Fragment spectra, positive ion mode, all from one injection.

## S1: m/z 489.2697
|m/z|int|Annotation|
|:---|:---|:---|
|84.0446|0.109|C4H6NO+|
|86.0968|0.470|C5H12N+|
|101.0725|0.086||
|102.0531|0.125||
|120.0807|0.361|C8H10N+|
|129.1039|0.131||
|132.1000|0.091||
|136.0738|0.105||
|145.0625|0.156|C8H10NaO+|
|157.0966|0.088|C7H13N2O2+|
|167.0840|0.089||
|183.1502|0.153|C10H19N2O+|
|187.0695|0.084||
|197.1276|0.113|C10H17N2O2+|
|201.1203|0.099|C7H18N2NaO3+|
|211.1437|0.151||
|213.1580|0.122||
|219.1458|0.096||
|229.1549|0.211||
|231.1690|0.083|C11H23N2O3+|
|244.1626|0.100||
|249.1091|0.092||
|259.1070|0.136||
|263.1367|0.111||
|317.1645|0.085||
|350.2167|0.091||
|363.2215|0.152||
|371.2017|0.095||
|372.1945|0.086||
|374.1767|0.084||
|450.8795|0.083||
|486.3031|0.110||
|486.7919|0.160||
|487.2507|0.095||
|487.2925|0.296||
|489.2686|1.000|precursor|
Tentative composition C23H38N4NaO6+. Another ion of the same compound would help confirm this. RT = 186 s

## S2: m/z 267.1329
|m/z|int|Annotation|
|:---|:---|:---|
|100.0742|0.081|C5H10NO+|
|103.0543|0.065|C8H7+|
|115.0734|0.053||
|120.0827|0.072||
|133.0567|0.069||
|135.0116|0.046||
|136.0634|0.079||
|158.0934|0.065||
|177.0982|0.125||
|186.1022|0.060||
|191.0301|0.106||
|206.9749|0.058||
|207.1180|0.048||
|209.1366|0.044||
|211.1416|0.062|C11H19N2O2+ loss of C2O2|
|212.1556|0.065||
|215.1302|0.048||
|221.1350|0.065||
|222.1336|0.048||
|223.1417|0.046|C12H19N2O2+ loss of CO2|
|225.1216|0.055|C11H17N2O3+ loss of C2H2O|
|226.0826|0.051||
|227.0755|0.081||
|234.0596|0.069||
|237.1969|0.046||
|239.1381|1.000|C12H19N2O3+ loss of CO|
|240.1405|0.046||
|242.0151|0.046||
|249.1224|0.051|C13H17N2O3+ loss of H2O|
|250.8441|0.081||
|251.0931|0.099||
|256.1065|0.060||
|259.1307|0.048||
|260.8285|0.053||
|265.2496|0.053||
Tentative composition C13H19N2O4+. The call may need more than this one scan. RT = 182 s

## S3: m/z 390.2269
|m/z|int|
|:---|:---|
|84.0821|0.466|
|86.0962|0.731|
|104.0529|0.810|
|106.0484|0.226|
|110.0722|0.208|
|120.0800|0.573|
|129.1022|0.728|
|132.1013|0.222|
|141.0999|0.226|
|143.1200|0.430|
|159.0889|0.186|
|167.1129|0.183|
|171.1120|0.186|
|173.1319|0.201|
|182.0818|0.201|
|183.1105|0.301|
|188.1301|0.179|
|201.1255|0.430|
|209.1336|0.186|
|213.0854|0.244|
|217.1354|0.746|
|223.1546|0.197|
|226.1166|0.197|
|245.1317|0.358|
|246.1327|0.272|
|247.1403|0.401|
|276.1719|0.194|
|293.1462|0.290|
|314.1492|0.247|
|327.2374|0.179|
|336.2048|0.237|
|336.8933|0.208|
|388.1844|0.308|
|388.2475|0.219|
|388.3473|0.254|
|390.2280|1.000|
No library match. Formula: undetermined. Fragments with one fitting formula: 106.0484 C3H8NO3+, 86.0962 C5H12N+. Possible markers: 86.0962 (leucine or isoleucine immonium). RT = 184 s

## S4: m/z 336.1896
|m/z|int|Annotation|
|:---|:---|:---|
|84.0442|0.099|C4H6NO+|
|84.0805|0.107|C5H10N+|
|86.0959|0.209|C5H12N+|
|87.0312|0.099||
|110.0671|0.107||
|120.0810|1.000|C8H10N+|
|130.0646|0.097|C9H8N+|
|131.0618|0.128||
|132.1011|0.211|C6H14NO2+|
|138.1280|0.076|C9H16N+|
|147.1175|0.159|C11H15+|
|150.0605|0.078||
|157.1041|0.072||
|159.1196|0.076||
|177.0992|0.372||
|179.0871|0.085||
|185.0695|0.078||
|188.1085|0.074||
|197.0869|0.083||
|205.0941|0.409||
|213.1616|0.091|C16H21+|
|222.1450|0.143|C8H20N3O4+|
|240.1433|0.122||
|261.1025|0.078||
|265.1810|0.072|C16H25O3+ loss of CHN3O|
|276.7759|0.097||
|279.1692|0.074|C15H23N2O3+ loss of C2H3NO|
|283.0848|0.076||
|288.1651|0.114||
|300.1317|0.083||
|312.2305|0.074||
|313.6715|0.083||
|316.1573|0.085||
|334.1657|0.758||
|334.6765|0.070||
|336.1855|0.285||
C17H26N3O4+; most likely C17H25N3O4 as [M+H]+. No structure assigned. A better scan would help confirm this. RT = 177 s.
Structure candidates for C17H25N3O4 [M+H]+, most likely first: Phe-Ala-Val, CC(NC(=O)C(N)Cc1ccccc1)C(=O)NC(C(=O)O)C(C)C 0.13 | Phe-Gly-Leu, CC(C)CC(NC(=O)CNC(=O)C(N)Cc1ccccc1)C(=O)O 0.10 | Leu-Gly-Phe, CC(C)CC(N)C(=O)NCC(=O)NC(Cc1ccccc1)C(=O)O 0.07 | Gly-Phe-Ile, CCC(C)C(NC(=O)C(Cc1ccccc1)NC(=O)CN)C(=O)O 0.07 | Phe-Gly-Ile, CCC(C)C(NC(=O)CNC(=O)C(N)Cc1ccccc1)C(=O)O 0.06 | not listed 0.57

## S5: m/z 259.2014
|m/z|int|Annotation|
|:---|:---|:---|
|86.0979|0.386||
|105.0691|0.063|C8H9+|
|111.1169|0.086|C8H15+|
|112.1178|0.086||
|115.0772|0.075||
|116.0662|0.107||
|116.9867|0.078||
|117.0531|0.086|C5H9O3+|
|129.0711|0.069||
|146.1207|0.069||
|149.0983|0.066||
|157.1006|0.075||
|158.9986|0.081||
|160.1340|1.000|C8H18NO2+ loss of C5H9NO|
|168.1341|0.072||
|177.0009|0.081||
|182.0712|0.086||
|183.0813|0.069||
|185.1649|0.167|C10H21N2O+ loss of C3H6O2|
|186.9834|0.075||
|196.1054|0.072||
|206.1340|0.109||
|213.1589|0.233|C11H21N2O2+ loss of C2H6O|
|215.0076|0.069||
|217.0484|0.066||
|223.1290|0.061||
|229.0419|0.061||
|229.0909|0.066||
|237.0283|0.081||
|238.2899|0.078||
|241.1973|0.069||
|242.1129|0.086||
|242.1396|0.112||
|249.1323|0.075||
|251.1754|0.066||
|259.1999|0.810|precursor|
C13H27N2O3+; most likely C13H26N2O3 as [M+H]+. No structure assigned. Class: Carboxylic acids and derivatives. A better scan would help confirm this. RT = 189 s.
Structure candidates for C13H26N2O3 [M+H]+, most likely first: Leu-leu-ome, COC(=O)C(CC(C)C)NC(=O)C(N)CC(C)C 0.14 | CCC(C)C(NC(=O)C(N)CC(C)C)C(=O)OC (in silico) 0.04 | methyl 2-(3-isopentylureido)-3-methylpentanoate, CCC(C)C(NC(=O)NCCC(C)C)C(=O)OC 0.03 | not listed 0.79

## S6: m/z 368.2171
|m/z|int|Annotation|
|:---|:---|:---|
|84.0779|0.152||
|86.0956|0.754|C5H12N+|
|113.0643|0.159||
|116.0704|0.706|C5H10NO2+|
|120.0799|0.618|C8H10N+|
|124.0750|0.142|C7H10NO+|
|129.1017|0.278|C6H13N2O+|
|131.0875|0.191||
|132.1038|0.129||
|133.1012|0.175|C10H13+|
|140.0705|1.000|C7H10NO2+|
|150.0719|0.126||
|157.1370|0.320||
|166.0599|0.152|C7H8N3O2+|
|173.1297|0.181||
|181.1058|0.184|C7H17O5+|
|185.1285|0.252|C9H17N2O2+|
|211.1160|0.142||
|215.1366|0.207|C10H19N2O3+|
|225.1593|0.773|C12H21N2O2+|
|234.1610|0.168||
|235.1147|0.136||
|240.1378|0.307|C16H18NO+|
|253.1519|0.845|C13H21N2O3+|
|255.1661|0.139||
|315.2374|0.184||
|330.1741|0.172||
|331.8069|0.155||
|333.2024|0.401||
|333.2435|0.256||
|347.1036|0.142||
|350.1825|0.184||
|352.1642|0.139||
|364.2051|0.155||
|366.2108|0.272||
|368.2203|0.311|precursor|
C18H30N3O5+; most likely C18H29N3O5 as [M+H]+. No structure assigned. A better scan would help confirm this. RT = 182 s

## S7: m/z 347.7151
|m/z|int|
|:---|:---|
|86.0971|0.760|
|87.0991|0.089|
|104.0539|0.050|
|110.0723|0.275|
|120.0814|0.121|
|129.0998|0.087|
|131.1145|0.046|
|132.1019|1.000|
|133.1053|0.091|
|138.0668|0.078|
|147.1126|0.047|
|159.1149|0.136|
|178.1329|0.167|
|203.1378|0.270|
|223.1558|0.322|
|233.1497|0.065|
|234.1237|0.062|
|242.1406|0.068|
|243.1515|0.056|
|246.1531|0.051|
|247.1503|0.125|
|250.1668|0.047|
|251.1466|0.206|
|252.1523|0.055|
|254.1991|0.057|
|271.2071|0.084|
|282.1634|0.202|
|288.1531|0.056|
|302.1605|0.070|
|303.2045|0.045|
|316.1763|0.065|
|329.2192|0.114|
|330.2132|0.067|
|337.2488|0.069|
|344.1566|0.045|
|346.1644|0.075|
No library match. Formula: undetermined. Fragments with one fitting formula: 120.0814 C8H10N+, 86.0971 C5H12N+. Possible markers: 86.0971 (leucine or isoleucine immonium). RT = 187 s

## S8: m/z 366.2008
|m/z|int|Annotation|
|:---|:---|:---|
|86.0964|0.573|C5H12N+|
|112.0766|0.344|C6H10NO+|
|116.0704|0.179|C5H10NO2+|
|117.0571|0.089||
|120.0809|0.300|C8H10N+|
|128.1109|0.159||
|129.1022|0.089|C6H13N2O+|
|132.0131|0.081||
|132.1059|0.105||
|140.0693|1.000|C7H10NO2+|
|159.0938|0.210||
|166.0855|0.186|C9H12NO2+|
|173.0868|0.132||
|173.1292|0.962|C8H17N2O2+|
|189.1055|0.092||
|194.0828|0.085||
|201.1228|0.510|C9H17N2O3+|
|213.1222|0.083|C10H17N2O3+|
|215.1388|0.150|C10H19N2O3+|
|225.1572|0.233|C12H21N2O2+|
|229.1549|0.081|C11H21N2O3+|
|230.0970|0.078||
|239.0672|0.076|C10H11N2O5+|
|253.1514|0.327||
|255.3231|0.092||
|257.1667|0.078||
|275.0803|0.083||
|283.6917|0.110||
|301.1518|0.089|C17H21N2O3+ loss of CH7NO2|
|303.8009|0.089||
|310.1892|0.076||
|318.1740|0.123||
|329.2200|0.083||
|359.2163|0.103||
|364.1759|0.181||
|364.2223|0.199||
Tentative composition C18H28N3O5+. RT = 178 s.
Structure candidates for C18H27N3O5 [M+H]+, most likely first: Ser-Leu-Phe, CC(C)CC(NC(=O)C(N)CO)C(=O)NC(Cc1ccccc1)C(=O)O 0.14 | Leu-Ser-Phe, CC(C)CC(N)C(=O)NC(CO)C(=O)NC(Cc1ccccc1)C(=O)O 0.11 | Ser-Ile-Phe, CCC(C)C(NC(=O)C(N)CO)C(=O)NC(Cc1ccccc1)C(=O)O 0.08 | CC(C)CC(NC(=O)C(O)CN)C(=O)NC(Cc1ccccc1)C(=O)O 0.04 | Phe-Ser-Leu, CC(C)CC(NC(=O)C(CO)NC(=O)C(N)Cc1ccccc1)C(=O)O 0.04 | not listed 0.59

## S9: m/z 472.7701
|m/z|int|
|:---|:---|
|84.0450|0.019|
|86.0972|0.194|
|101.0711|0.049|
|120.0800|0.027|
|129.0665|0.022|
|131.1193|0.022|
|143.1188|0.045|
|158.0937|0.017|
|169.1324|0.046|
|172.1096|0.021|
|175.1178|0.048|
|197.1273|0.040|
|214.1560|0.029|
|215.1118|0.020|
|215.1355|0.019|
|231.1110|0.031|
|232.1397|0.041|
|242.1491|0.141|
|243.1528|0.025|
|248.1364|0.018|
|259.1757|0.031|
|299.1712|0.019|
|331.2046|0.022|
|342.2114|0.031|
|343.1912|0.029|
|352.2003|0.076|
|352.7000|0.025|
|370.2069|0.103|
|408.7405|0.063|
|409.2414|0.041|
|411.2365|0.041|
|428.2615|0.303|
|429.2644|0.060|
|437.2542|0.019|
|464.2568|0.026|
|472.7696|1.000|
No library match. Formula: undetermined. Fragments with one fitting formula: 143.1188 C7H15N2O+, 101.0711 C4H9N2O+, 86.0972 C5H12N+, 84.0450 C4H6NO+. Possible markers: 86.0972 (leucine or isoleucine immonium). RT = 178 s

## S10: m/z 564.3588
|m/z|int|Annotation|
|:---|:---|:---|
|86.0971|0.200||
|89.0595|0.257|C4H9O2+|
|110.0703|0.056||
|116.0704|0.043||
|120.0807|0.200||
|127.0514|0.038||
|129.1031|0.105||
|130.0908|0.044||
|133.0854|0.410|C6H13O3+|
|136.0774|0.066||
|141.1032|0.046||
|143.0824|0.046||
|171.1088|0.052||
|173.1251|0.068||
|175.0982|0.050||
|177.1107|0.106|C8H17O4+|
|183.1472|0.042||
|187.1439|0.039||
|193.0946|0.043||
|215.1321|0.049||
|229.1651|0.044||
|243.1330|0.058||
|245.1281|0.067||
|249.1240|0.045||
|422.2398|0.045||
|432.2702|0.044||
|547.3281|0.241|C24H51O13+ loss of NH3|
|548.3318|0.055||
|549.3394|0.072||
|556.2916|0.042||
|561.1207|0.055||
|561.2890|0.058||
|561.7728|0.051||
|561.8146|0.058||
|562.2906|0.075||
|564.3598|1.000|precursor|
Tentative composition C24H54NO13+. RT = 178 s

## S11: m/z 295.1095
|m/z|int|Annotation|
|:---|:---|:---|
|84.9591|0.021||
|85.0686|0.026||
|86.0121|0.022||
|87.0093|0.022||
|87.0440|0.022||
|98.9729|0.025||
|102.0385|0.204||
|120.0798|0.178|C8H10N+|
|130.0322|0.032|C5H8NOS+|
|135.0883|0.024||
|140.0062|0.029||
|154.1219|0.305|C9H16NO+|
|164.0537|0.022||
|166.0859|0.224|C9H12NO2+|
|167.1002|0.032||
|171.1074|0.021||
|182.1160|0.668|C10H16NO2+|
|183.1134|0.032|C9H15N2O2+|
|185.0172|0.023||
|185.1861|0.026||
|192.0984|0.079||
|193.1062|0.028||
|202.0531|0.022||
|205.0411|0.021||
|206.0598|0.052||
|211.1134|0.022||
|217.0937|0.026||
|231.0958|0.026||
|232.0650|0.021||
|249.1053|0.049|C13H17N2OS+ loss of CH2O2|
|256.1027|0.026||
|283.1704|0.028||
|291.0940|0.023||
|293.1304|0.030||
|293.1862|0.028||
|295.1103|1.000|precursor|
C14H19N2O3S+; most likely C14H18N2O3S as [M+H]+. No structure assigned. RT = 186 s.
Structure candidates for C14H18N2O3S [M+H]+, most likely first: CC1NC(C(=O)NC(Cc2ccccc2)C(=O)O)CS1 0.47 | not listed 0.53

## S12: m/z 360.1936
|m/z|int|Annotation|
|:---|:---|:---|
|84.0828|0.038||
|86.0978|0.302||
|88.0401|0.040||
|104.0527|0.123|C4H10NS+|
|105.0538|0.027||
|116.0701|0.091|C5H10NO2+|
|129.1027|0.092|C6H13N2O+|
|132.0968|0.053||
|147.1134|0.037||
|169.1337|0.030||
|175.0723|0.027||
|183.1463|0.068||
|199.1798|0.349|C11H23N2O+|
|201.1094|0.049||
|209.1250|0.029||
|215.1318|0.031||
|217.1261|0.042|C11H21O2S+|
|225.1216|0.033||
|227.1738|0.396|C12H23N2O2+|
|228.1778|0.109||
|229.1006|0.111|C10H17N2O2S+|
|229.1549|1.000|C11H21N2O3+|
|230.1552|0.131||
|231.0985|0.027||
|245.1294|0.050||
|245.1760|0.039||
|246.1903|0.036||
|263.1417|0.031||
|282.1228|0.028||
|340.2652|0.033||
|342.2075|0.052||
|343.1685|0.047|C16H27N2O4S+ loss of NH3|
|358.1835|0.031||
|358.2317|0.042||
|358.2722|0.150||
|360.1944|0.942|precursor|
C16H30N3O4S+; most likely C16H29N3O4S as [M+H]+. No structure assigned. RT = 181 s.
Structure candidates for C16H29N3O4S [M+H]+, most likely first: Met-Pro-Ile, CCC(C)C(NC(=O)C1CCCN1C(=O)C(N)CCSC)C(=O)O 0.15 | Met-Pro-Leu, CSCCC(N)C(=O)N1CCCC1C(=O)NC(CC(C)C)C(=O)O 0.05 | not listed 0.80

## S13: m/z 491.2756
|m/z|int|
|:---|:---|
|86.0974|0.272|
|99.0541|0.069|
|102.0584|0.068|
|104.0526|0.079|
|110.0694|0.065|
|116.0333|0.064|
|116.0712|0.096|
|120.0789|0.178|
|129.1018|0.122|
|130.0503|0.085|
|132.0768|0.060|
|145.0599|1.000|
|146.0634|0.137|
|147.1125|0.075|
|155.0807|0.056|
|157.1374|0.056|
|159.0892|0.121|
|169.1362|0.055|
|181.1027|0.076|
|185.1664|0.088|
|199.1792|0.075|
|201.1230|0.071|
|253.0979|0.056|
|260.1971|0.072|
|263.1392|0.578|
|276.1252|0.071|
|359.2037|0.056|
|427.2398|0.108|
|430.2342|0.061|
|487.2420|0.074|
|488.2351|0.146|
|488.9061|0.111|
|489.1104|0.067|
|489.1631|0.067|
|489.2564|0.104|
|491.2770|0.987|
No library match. Formula: undetermined. Fragments with one fitting formula: 116.0712 C5H10NO2+, 116.0333 C4H6NO3+, 86.0974 C5H12N+. Possible markers: 86.0974 (leucine or isoleucine immonium). RT = 182 s

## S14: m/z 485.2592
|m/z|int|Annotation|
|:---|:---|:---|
|86.0951|0.490|C5H12N+|
|116.0687|0.302||
|118.0854|0.155|C5H12NO2+|
|120.0795|0.392|C8H10N+|
|129.1020|0.567|C6H13N2O+|
|136.0780|0.247||
|155.0811|0.179|C7H11N2O2+|
|156.0767|0.147|C6H10N3O2+|
|157.0983|0.140||
|171.1170|0.138|C13H15+|
|175.1176|0.151|C6H15N4O2+|
|185.1669|0.160||
|187.1067|0.186|C8H15N2O3+|
|215.1375|0.416|C10H19N2O3+|
|216.1420|0.188||
|229.1573|0.591|C16H21O+|
|233.1511|0.136||
|237.1273|0.182|C17H17O+|
|243.1333|0.149|C11H19N2O4+|
|271.1281|0.252|C12H19N2O5+|
|272.1312|0.162||
|315.2025|0.133|C14H27N4O4+|
|342.1990|0.182||
|345.1401|0.140|C13H21N4O7+|
|370.1429|0.182||
|370.1990|1.000||
|371.1979|0.206|C21H27N2O4+|
|482.2048|0.164||
|482.2412|0.348||
|482.2782|0.131||
|482.8097|0.131||
|482.9604|0.133||
|483.2236|0.236||
|483.2700|0.379||
|483.3138|0.361||
|485.2558|0.416|precursor|
Tentative composition C22H37N4O8+. The call may need more than this one scan. RT = 183 s

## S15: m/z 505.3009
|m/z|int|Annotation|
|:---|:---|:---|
|86.0967|0.095|C5H12N+|
|110.0709|0.025||
|115.0881|0.021||
|118.0847|0.022||
|120.0776|0.026||
|121.0857|0.029||
|129.1037|0.040||
|136.0767|0.166|C8H10NO+|
|138.1057|0.022||
|148.0954|0.027||
|183.1498|0.022||
|199.1782|0.046|C11H23N2O+|
|201.1228|0.034||
|229.1539|1.000|C11H21N2O3+|
|230.1583|0.104||
|243.1310|0.032||
|249.1581|0.053|C14H21N2O2+|
|258.1504|0.022||
|277.1493|0.057|C10H21N4O5+|
|326.2523|0.027||
|330.1414|0.024||
|343.1548|0.023||
|356.2278|0.023||
|367.1773|0.022||
|393.1674|0.024||
|394.1852|0.028||
|487.2239|0.026||
|502.3274|0.028||
|503.2393|0.022||
|503.2896|0.021||
|503.7606|0.033||
|505.3002|0.218|precursor|
[M+H]+ of C26H40N4O6; a weak lead is CCC(C)C(NC(=O)C1CCCN1C(=O)C(NC(=O)C(N)Cc1ccc(O)cc1)C(C)CC)C(=O)O or something close to it. RT = 185 s.
Structure candidates for C26H40N4O6 [M+H]+, most likely first: CCC(C)C(NC(=O)C1CCCN1C(=O)C(NC(=O)C(N)Cc1ccc(O)cc1)C(C)CC)C(=O)O 0.38 | CCC(C)C(NC(=O)C1CCCN1C(=O)C(CC(C)C)NC(=O)C(N)Cc1ccc(O)cc1)C(=O)O (in silico) 0.03 | CCC(C)C(NC(=O)C(N)Cc1ccc(O)cc1)C(=O)N1CCCC1C(=O)NC(CC(C)C)C(=O)O (in silico) 0.03 | not listed 0.56

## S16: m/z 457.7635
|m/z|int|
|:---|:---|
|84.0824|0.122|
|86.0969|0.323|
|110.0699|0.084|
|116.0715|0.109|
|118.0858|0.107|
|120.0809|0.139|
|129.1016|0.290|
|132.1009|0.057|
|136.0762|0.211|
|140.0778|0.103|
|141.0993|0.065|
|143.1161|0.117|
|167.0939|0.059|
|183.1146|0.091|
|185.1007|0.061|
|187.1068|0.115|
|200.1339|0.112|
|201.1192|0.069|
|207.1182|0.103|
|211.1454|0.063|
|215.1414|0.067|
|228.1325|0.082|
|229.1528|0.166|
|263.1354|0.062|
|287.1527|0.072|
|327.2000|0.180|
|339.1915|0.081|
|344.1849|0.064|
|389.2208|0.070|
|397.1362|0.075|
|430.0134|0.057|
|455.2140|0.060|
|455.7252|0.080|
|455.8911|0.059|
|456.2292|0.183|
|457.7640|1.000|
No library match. Formula: undetermined. Fragments with one fitting formula: 136.0762 C8H10NO+, 120.0809 C8H10N+, 118.0858 C5H12NO2+, 116.0715 C5H10NO2+, 86.0969 C5H12N+. Possible markers: 136.0762 (tyrosine immonium), 120.0809 (phenylalanine immonium), 86.0969 (leucine or isoleucine immonium). RT = 180 s

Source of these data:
Species: Mus musculus
Acquired on: maXis
Time: 6 months
Genotype: wild type
Antibiotics: none
Extract: ethanol-water (9:1)
Strain: C57Bl/6
Material: feces
Treatment: high-fat diet
Method: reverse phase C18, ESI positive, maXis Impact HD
Health: NASH, obesity
Title: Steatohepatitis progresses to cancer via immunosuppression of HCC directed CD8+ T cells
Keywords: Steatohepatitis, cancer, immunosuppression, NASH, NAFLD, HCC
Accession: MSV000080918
